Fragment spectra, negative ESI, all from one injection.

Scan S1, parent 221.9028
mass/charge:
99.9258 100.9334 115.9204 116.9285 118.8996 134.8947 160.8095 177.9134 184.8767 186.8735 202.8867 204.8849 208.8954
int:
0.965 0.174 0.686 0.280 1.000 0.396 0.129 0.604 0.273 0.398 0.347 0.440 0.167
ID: Likely inorganic or metal-containing ion. It comes off at 1.2 min. Energy setting: 57.

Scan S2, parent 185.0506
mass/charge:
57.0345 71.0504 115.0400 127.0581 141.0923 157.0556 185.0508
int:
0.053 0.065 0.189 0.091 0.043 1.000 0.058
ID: Mass differences fit CO to 157.0556. It comes off at 1.2 min. Energy setting: 57.

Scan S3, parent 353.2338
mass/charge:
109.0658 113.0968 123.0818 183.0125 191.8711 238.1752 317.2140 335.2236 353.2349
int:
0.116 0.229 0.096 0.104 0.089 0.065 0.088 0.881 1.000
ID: Mass differences fit H2O to 335.2236. Likely formula C20H34O5 ([M-H]-, ion C20H33O5-). It comes off at 1.3 min. Energy setting: 57.
Candidates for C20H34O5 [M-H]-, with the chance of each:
13,14-dihydro-15-keto Prostaglandin E1, CCCCCC(=O)CCC1C(O)CC(=O)C1CCCCCCC(=O)O, p=0.30
Prostaglandin H1, CCCCCC(O)C=CC1C2CC(OO2)C1CCCCCCC(=O)O, p=0.06
CCCCCC1(O)CCC2C(CC(=O)C2CCCCCCC(=O)O)O1, p=0.05
CCCCCC(O)C=CC1CCC(=O)C1CCCCCC(O)C(=O)O, p=0.03
none of these, p=0.56

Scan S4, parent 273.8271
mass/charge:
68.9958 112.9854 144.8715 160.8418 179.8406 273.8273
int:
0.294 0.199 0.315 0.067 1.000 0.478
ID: Likely inorganic or metal-containing ion. It comes off at 1.3 min. Energy setting: 57.

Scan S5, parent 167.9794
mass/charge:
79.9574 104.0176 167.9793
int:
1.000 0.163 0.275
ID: Likely formula C3H7NO3S2 ([M-H]-, ion C3H6NO3S2-). It comes off at 1.4 min. Energy setting: 57.

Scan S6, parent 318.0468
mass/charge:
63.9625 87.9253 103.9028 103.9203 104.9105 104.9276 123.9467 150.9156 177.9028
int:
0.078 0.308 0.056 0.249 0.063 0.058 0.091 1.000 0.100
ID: Likely inorganic or metal-containing ion. It comes off at 1.4 min. Energy setting: 57.

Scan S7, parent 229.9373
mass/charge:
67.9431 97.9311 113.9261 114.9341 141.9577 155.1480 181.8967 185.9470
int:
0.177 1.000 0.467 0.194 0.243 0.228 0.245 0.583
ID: Likely inorganic or metal-containing ion. It comes off at 1.5 min. Energy setting: 57.

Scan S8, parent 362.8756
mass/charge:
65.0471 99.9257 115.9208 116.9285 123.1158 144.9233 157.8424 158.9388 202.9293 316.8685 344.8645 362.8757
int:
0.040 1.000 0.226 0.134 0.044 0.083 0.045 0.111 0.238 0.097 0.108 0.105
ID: Likely inorganic or metal-containing ion. It comes off at 1.5 min. Energy setting: 57.

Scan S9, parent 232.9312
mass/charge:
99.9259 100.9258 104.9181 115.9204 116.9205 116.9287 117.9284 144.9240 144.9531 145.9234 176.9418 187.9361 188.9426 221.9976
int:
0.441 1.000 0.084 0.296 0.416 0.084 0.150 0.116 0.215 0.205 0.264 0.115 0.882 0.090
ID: Likely inorganic or metal-containing ion. It comes off at 1.5 min. Energy setting: 57.

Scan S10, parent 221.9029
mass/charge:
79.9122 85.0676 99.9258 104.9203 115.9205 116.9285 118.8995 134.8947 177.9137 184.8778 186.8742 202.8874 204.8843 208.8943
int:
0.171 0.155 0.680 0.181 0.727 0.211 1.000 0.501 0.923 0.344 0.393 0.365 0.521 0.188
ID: Likely inorganic or metal-containing ion. It comes off at 1.6 min. Energy setting: 57.

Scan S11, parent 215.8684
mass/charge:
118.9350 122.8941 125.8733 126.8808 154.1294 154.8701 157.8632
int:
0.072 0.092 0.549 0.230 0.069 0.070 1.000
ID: Likely inorganic or metal-containing ion. It comes off at 1.6 min. Energy setting: 57.

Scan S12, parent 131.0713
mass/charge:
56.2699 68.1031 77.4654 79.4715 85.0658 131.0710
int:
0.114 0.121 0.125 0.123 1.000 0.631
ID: Mass differences fit CH2O2 to 85.0658. Composition C6H11O3-; not identified further. This scan alone may not settle the call. It comes off at 1.6 min. Energy setting: 57.

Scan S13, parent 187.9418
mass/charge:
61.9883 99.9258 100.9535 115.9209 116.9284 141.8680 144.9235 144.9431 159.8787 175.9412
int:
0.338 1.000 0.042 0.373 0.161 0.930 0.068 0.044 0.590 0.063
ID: Likely inorganic or metal-containing ion. It comes off at 1.7 min. Energy setting: 57.

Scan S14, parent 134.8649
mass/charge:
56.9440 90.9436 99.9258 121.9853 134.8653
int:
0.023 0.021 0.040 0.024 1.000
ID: Likely inorganic or metal-containing ion. It comes off at 2.3 min. Energy setting: 57.

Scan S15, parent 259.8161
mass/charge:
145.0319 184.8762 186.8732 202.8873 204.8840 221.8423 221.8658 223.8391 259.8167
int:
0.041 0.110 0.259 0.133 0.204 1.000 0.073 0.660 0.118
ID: Likely inorganic or metal-containing ion. It comes off at 2.4 min. Energy setting: 57.

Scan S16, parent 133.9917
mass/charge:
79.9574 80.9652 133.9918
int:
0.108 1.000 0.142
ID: [M-H]- of C3H5NO3S, probably 2-cyanoethanesulfonic acid, N#CCCS(=O)(=O)O. It comes off at 3.0 min. Energy setting: 57.
Candidates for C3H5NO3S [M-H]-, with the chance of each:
2-cyanoethanesulfonic acid, N#CCCS(=O)(=O)O, p=0.78
none of these, p=0.22

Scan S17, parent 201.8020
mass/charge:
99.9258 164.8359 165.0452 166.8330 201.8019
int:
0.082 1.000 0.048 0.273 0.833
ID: Likely inorganic or metal-containing ion. It comes off at 3.4 min. Energy setting: 57.

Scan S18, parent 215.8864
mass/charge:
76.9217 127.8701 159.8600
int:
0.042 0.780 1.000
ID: Likely inorganic or metal-containing ion. It comes off at 3.6 min. Energy setting: 57.

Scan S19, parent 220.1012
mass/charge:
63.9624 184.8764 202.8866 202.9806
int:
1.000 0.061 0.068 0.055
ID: Tentative composition C9H18NO3S-. It comes off at 3.7 min. Energy setting: 57.

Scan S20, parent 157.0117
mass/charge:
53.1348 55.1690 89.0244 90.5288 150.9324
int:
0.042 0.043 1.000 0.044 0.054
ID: Tentative composition C4H6NaO5-. This ion alone may not settle the call. It comes off at 4.0 min. Energy setting: 57.

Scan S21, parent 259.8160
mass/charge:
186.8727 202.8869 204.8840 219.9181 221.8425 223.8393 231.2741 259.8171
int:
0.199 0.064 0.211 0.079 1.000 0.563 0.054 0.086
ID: Likely inorganic or metal-containing ion. It comes off at 4.1 min. Energy setting: 57.

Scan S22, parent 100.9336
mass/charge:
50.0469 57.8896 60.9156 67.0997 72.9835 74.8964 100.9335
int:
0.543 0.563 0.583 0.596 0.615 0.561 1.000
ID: Likely inorganic or metal-containing ion. It comes off at 4.4 min. Energy setting: 57.

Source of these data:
Organism or sample type: Homo sapiens; Rickettsia parkeri
Mass spectrometer: Thermo Q Exactive HF hybrid Orbitrap
Sample: treatment: Rickettsia parkeri infection; material: A549 cells; time: 4 days; strain: A549; genotype: Rickettsia parkeri & human
Dataset: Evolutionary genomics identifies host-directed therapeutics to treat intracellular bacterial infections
